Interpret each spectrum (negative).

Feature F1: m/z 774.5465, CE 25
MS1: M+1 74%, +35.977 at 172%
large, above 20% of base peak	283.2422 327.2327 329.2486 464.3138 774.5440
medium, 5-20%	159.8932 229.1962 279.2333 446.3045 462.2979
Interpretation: A weak lead: PE O-40:7, C45H78NO7P, [M-H]-. (p = 0.56). RT = 612 s.
Peaks:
  m/z 229.1962 C17H25-
  m/z 279.2333 C18H31O2-
  m/z 283.2422 C21H31-
  m/z 327.2327 C22H31O2-
  m/z 329.2486 C22H33O2-
  m/z 446.3045 C23H45NO5P-
  m/z 462.2979 C23H45NO6P-
  m/z 464.3138 C23H47NO6P-
  m/z 774.5440 C45H77NO7P- (precursor)

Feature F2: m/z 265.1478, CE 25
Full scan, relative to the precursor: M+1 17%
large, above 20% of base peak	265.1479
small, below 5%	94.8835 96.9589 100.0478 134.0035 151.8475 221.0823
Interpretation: Reads as inorganic or metal-containing ion. This scan alone may not settle the call. (p = 0.78). RT = 561 s

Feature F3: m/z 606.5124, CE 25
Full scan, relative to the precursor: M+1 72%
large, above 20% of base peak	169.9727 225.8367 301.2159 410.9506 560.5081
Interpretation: Reads as inorganic or metal-containing ion. (p = 0.65). RT = 557 s

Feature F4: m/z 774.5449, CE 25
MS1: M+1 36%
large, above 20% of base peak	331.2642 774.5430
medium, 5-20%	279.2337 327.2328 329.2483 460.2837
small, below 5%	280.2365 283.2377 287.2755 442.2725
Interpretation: A weak lead: PE O-40:7, C45H78NO7P, [M-H]-. (p = 0.52). RT = 572 s.
Peaks:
  m/z 327.2328 C22H31O2-
  m/z 329.2483 C22H33O2-
  m/z 331.2642 C22H35O2-
  m/z 460.2837 C23H43NO6P-
  m/z 774.5430 C45H77NO7P- (precursor)

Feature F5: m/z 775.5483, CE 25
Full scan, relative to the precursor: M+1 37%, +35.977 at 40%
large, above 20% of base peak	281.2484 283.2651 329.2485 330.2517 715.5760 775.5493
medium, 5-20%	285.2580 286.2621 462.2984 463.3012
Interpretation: The ion is C45H77NO7P-. The selected precursor is its M+1 isotope peak. RT = 605 s

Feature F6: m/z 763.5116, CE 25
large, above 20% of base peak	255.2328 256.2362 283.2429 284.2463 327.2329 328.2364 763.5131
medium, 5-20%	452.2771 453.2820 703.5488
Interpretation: Likely the lipid PE 38:6 (C43H74NO8P, [M-H]-). The selected precursor is its M+1 isotope peak. (p = 0.84). RT = 555 s

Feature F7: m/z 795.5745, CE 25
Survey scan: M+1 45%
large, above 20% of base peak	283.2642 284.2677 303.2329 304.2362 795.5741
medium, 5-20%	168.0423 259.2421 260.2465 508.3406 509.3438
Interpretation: Tentatively PE-NMe2(18:3(9Z,12Z,15Z)/20:1(11Z)), CCC=CCC=CCC=CCCCCCCCC(=O)OCC(COP(=O)(O)OCCN(C)C)OC(=O)CCCCCCCCCC=CCCCCCCCC or a related isomer (C45H82NO8P, [M-H]-). The selected precursor is its M+1 isotope peak. (p = 0.52). RT = 599 s

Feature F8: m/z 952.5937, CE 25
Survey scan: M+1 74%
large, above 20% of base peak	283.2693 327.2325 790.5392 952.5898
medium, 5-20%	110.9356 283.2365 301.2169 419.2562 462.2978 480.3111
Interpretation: Tentative composition C51H87NO13P-. (p = 0.58). RT = 576 s.
Possible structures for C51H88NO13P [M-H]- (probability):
  CCC=CCC=CCC=CCC=CCC=CCC=CCCC(=O)OC(COC(=O)CCCCCCCCCCCCCCCCC)COP(=O)(O)OCCNCC1(O)OCC(O)C(O)C1O 0.50
  none of these 0.50
Peaks:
  m/z 301.2169 C20H29O2-
  m/z 327.2325 C22H31O2-
  m/z 419.2562 C21H40O6P-
  m/z 462.2978 C23H45NO6P-
  m/z 480.3111 C30H42NO4-
  m/z 790.5392 C45H77NO8P-
  m/z 952.5898 C51H87NO13P- (precursor)

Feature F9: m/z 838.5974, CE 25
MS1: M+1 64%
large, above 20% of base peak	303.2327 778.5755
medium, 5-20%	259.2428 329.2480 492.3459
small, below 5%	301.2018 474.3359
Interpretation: Ion C47H85NO9P-, likely [M+HCOO]- of C46H84NO7P; structure open. (p = 0.93). RT = 568 s.
Peaks:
  m/z 259.2428 C19H31-
  m/z 303.2327 C20H31O2-
  m/z 329.2480 C22H33O2-
  m/z 474.3359 C25H49NO5P-
  m/z 492.3459 C25H51NO6P-
  m/z 778.5755 C45H81NO7P- (loss of C2H4O2)

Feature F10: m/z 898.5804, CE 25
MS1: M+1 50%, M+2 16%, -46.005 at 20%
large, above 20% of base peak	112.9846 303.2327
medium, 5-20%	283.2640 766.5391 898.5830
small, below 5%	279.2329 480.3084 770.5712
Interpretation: The ion is C48H85NO12P-. This scan alone may not settle the call. Some main peaks are unassigned, so the spectrum may be mixed. RT = 604 s

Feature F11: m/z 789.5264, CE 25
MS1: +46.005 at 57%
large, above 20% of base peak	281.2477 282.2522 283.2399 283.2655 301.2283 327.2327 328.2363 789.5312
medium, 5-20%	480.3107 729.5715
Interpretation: The ion is C45H75NO8P-. The selected precursor is its M+1 isotope peak. RT = 586 s

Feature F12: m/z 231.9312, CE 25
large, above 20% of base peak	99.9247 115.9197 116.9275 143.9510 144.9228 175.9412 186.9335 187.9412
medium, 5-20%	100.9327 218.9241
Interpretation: Reads as inorganic or metal-containing ion. (p = 0.80). RT = 609 s

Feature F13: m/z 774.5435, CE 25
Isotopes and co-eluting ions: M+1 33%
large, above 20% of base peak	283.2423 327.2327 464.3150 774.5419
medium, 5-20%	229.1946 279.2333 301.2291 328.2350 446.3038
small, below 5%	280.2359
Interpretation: A weak lead: PE O-40:7, C45H78NO7P, [M-H]-. (p = 0.56). RT = 566 s.
Peaks:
  m/z 279.2333 C18H31O2-
  m/z 283.2423 C21H31-
  m/z 327.2327 C22H31O2-
  m/z 446.3038 C23H45NO5P-
  m/z 464.3150 C23H47NO6P-
  m/z 774.5419 C45H77NO7P- (precursor)

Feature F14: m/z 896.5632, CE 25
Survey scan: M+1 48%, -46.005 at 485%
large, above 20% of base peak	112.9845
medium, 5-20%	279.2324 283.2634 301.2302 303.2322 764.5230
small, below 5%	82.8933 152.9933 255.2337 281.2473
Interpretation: Tentative composition C48H83NO12P-. This ion alone may not settle the call. Some main peaks are unassigned, so the spectrum may be mixed. RT = 562 s

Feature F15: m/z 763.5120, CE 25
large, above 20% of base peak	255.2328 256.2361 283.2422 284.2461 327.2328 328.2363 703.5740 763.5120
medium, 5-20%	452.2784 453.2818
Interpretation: Likely the lipid PE 38:6 (C43H74NO8P, [M-H]-). The selected precursor is its M+1 isotope peak. (p = 0.84). RT = 568 s

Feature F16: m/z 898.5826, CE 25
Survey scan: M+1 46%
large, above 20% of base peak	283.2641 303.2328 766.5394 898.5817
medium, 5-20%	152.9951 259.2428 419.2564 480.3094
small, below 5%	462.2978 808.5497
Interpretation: Ion C48H85NO12P-, likely [M-H]- of C48H86NO12P; structure open. (p = 0.73). RT = 590 s.
Peaks:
  m/z 152.9951 C3H6O5P-
  m/z 259.2428 C19H31-
  m/z 283.2641 C18H35O2-
  m/z 303.2328 C20H31O2-
  m/z 419.2564 C21H40O6P-
  m/z 480.3094 C23H47NO7P-
  m/z 766.5394 C43H77NO8P-
  m/z 898.5817 C48H85NO12P- (precursor)

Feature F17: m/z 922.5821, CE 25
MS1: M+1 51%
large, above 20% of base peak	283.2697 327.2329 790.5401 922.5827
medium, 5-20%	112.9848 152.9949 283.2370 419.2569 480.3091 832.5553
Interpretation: A weak lead: PS 42:6, C48H82NO10P, [M+CH3COO]-. (p = 0.61). RT = 577 s.
Peaks:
  m/z 152.9949 C3H6O5P-
  m/z 327.2329 C22H31O2-
  m/z 419.2569 C21H40O6P-
  m/z 480.3091 C23H47NO7P-
  m/z 790.5401 C45H77NO8P-
  m/z 922.5827 C50H85NO12P- (precursor)

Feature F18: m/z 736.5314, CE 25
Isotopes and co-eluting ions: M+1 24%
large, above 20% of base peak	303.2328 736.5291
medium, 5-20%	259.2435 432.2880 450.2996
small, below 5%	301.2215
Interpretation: Tentative composition C42H75NO7P-. RT = 603 s.
Peaks:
  m/z 259.2435 C19H31-
  m/z 303.2328 C20H31O2-
  m/z 432.2880 C22H43NO5P-
  m/z 450.2996 C22H45NO6P-
  m/z 736.5291 C42H75NO7P- (precursor)

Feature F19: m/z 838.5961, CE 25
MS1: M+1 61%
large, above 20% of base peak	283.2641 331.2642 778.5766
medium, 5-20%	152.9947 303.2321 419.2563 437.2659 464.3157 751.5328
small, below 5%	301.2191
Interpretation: Ion C47H85NO9P-, likely [M+HCOO]- of C46H84NO7P; structure open. (p = 0.81). RT = 598 s.
Peaks:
  m/z 152.9947 C3H6O5P-
  m/z 283.2641 C18H35O2-
  m/z 303.2321 C20H31O2-
  m/z 331.2642 C22H35O2-
  m/z 419.2563 C21H40O6P-
  m/z 437.2659 C21H42O7P-
  m/z 464.3157 C23H47NO6P-
  m/z 778.5766 C45H81NO7P- (loss of C2H4O2)

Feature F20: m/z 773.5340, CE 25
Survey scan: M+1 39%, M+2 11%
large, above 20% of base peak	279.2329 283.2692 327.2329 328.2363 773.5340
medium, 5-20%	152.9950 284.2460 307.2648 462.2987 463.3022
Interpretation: Ion C42H78O10P-, likely [M-H]- of C42H79O10P; structure open. This scan alone may not settle the call. (p = 0.93). RT = 552 s.
Peaks:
  m/z 152.9950 C3H6O5P-
  m/z 279.2329 C18H31O2-
  m/z 307.2648 C20H35O2-
  m/z 327.2329 C22H31O2-
  m/z 462.2987 C27H42O6-•
  m/z 773.5340 C42H78O10P- (precursor)

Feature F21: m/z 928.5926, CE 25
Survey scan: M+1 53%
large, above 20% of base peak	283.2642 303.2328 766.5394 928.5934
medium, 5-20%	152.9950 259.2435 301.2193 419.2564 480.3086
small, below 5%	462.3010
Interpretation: Tentatively CCCCCC=CCC=CCC=CCC=CCCCC(=O)OC(COC(=O)CCCCCCCCCCCCCCCCC)COP(=O)(O)OCCNCC1(O)OCC(O)C(O)C1O or a related isomer (C49H88NO13P, [M-H]-). Class: Glycerophospholipids. (p = 0.57). RT = 595 s.
Possible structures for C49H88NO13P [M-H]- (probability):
  CCCCCC=CCC=CCC=CCC=CCCCC(=O)OC(COC(=O)CCCCCCCCCCCCCCCCC)COP(=O)(O)OCCNCC1(O)OCC(O)C(O)C1O 0.57
  none of these 0.43
Peaks:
  m/z 152.9950 C3H6O5P-
  m/z 259.2435 C19H31-
  m/z 283.2642 C18H35O2-
  m/z 303.2328 C20H31O2-
  m/z 419.2564 C21H40O6P-
  m/z 480.3086 C23H47NO7P-
  m/z 766.5394 C43H77NO8P-
  m/z 928.5934 C49H87NO13P- (precursor)

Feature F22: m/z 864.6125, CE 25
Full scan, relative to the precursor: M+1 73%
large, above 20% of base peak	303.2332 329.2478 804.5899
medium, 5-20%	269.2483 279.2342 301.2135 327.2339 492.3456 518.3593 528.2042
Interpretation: A weak lead: PC O-40:6, C48H86NO7P, [M+HCOO]-. (p = 0.64). RT = 575 s.
Peaks:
  m/z 269.2483 C17H33O2-
  m/z 303.2332 C20H31O2-
  m/z 329.2478 C22H33O2-
  m/z 492.3456 C25H51NO6P-
  m/z 804.5899 C47H83NO7P- (loss of C2H4O2)

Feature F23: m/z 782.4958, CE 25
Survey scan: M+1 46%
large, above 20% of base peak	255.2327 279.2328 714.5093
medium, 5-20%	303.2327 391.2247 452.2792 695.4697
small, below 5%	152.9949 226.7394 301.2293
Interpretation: Tentative composition C40H74NNaO10P-. This ion alone may not settle the call. (p = 0.58). RT = 559 s.
Peaks:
  m/z 255.2327 C16H31O2-
  m/z 279.2328 C18H31O2-
  m/z 303.2327 C20H31O2-
  m/z 452.2792 C21H43NO7P-
  m/z 714.5093 C39H73NO8P- (loss of CHNaO2)

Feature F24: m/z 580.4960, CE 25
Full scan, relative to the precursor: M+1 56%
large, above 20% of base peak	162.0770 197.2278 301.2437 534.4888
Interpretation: The ion is C35H66NO5-. Class: Fatty Acyls. This scan alone may not settle the call. (p = 0.93). RT = 543 s.
Peaks:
  m/z 162.0770 C6H12NO4-
  m/z 197.2278 C14H29-
  m/z 534.4888 C34H64NO3- (loss of CH2O2)

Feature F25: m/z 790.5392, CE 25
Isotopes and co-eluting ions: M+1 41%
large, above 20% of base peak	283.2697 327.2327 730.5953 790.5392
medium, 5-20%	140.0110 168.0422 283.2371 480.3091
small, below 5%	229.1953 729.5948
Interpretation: The ion is C45H77NO8P-. Some main peaks are unassigned, so the spectrum may be mixed. RT = 615 s

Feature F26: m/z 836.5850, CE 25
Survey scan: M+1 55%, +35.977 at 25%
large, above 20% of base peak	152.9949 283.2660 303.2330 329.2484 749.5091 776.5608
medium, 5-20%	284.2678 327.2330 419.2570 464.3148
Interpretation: Tentative composition C47H83NO9P-. (p = 0.74). RT = 549 s.
Peaks:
  m/z 152.9949 C3H6O5P-
  m/z 303.2330 C20H31O2-
  m/z 327.2330 C22H31O2-
  m/z 329.2484 C22H33O2-
  m/z 419.2570 C21H40O6P-
  m/z 464.3148 C23H47NO6P-
  m/z 776.5608 C45H79NO7P- (loss of C2H4O2)

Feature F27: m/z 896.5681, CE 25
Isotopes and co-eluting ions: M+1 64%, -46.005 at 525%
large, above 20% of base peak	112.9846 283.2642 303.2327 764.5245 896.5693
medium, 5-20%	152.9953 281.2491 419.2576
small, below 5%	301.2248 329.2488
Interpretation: Tentative composition C48H83NO12P-. This ion alone may not settle the call. (p = 0.65). RT = 543 s.
Peaks:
  m/z 152.9953 C3H6O5P-
  m/z 281.2491 C18H33O2-
  m/z 283.2642 C18H35O2-
  m/z 303.2327 C20H31O2-
  m/z 329.2488 C22H33O2-
  m/z 764.5245 C43H75NO8P-
  m/z 896.5693 C48H83NO12P- (precursor)

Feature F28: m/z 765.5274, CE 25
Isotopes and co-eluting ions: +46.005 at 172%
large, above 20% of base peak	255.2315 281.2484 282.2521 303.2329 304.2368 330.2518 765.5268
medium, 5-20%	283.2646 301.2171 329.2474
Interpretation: [M-H]- of PE 38:5, C43H76NO8P. The selected precursor is its M+1 isotope peak. (p = 0.93). RT = 596 s

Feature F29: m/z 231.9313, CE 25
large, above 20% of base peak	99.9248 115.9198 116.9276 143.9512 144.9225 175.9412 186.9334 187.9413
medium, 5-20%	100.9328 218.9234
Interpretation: Reads as inorganic or metal-containing ion. (p = 0.80). RT = 560 s

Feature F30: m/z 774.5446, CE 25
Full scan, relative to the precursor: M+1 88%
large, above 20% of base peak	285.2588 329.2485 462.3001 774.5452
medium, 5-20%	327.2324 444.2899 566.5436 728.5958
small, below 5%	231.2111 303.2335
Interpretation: Ion C45H77NO7P-, likely [M-H]- of C45H78NO7P; structure open. (p = 0.93). RT = 605 s.
Peaks:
  m/z 285.2588 C21H33-
  m/z 327.2324 C22H31O2-
  m/z 329.2485 C22H33O2-
  m/z 774.5452 C45H77NO7P- (precursor)

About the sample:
Mass spectrometer: Thermo Q Exactive Plus Orbitrap
Preparation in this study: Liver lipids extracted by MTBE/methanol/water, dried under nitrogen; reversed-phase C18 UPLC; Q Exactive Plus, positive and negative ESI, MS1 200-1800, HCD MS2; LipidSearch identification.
Run type: pooled QC
Method: negative mode, reversed phase C18
Sample: material: Liver; chromatography: Reversed phase; ACQUITY UPLC CSH C18 (100 x 2.1mm,1.7um)
Project: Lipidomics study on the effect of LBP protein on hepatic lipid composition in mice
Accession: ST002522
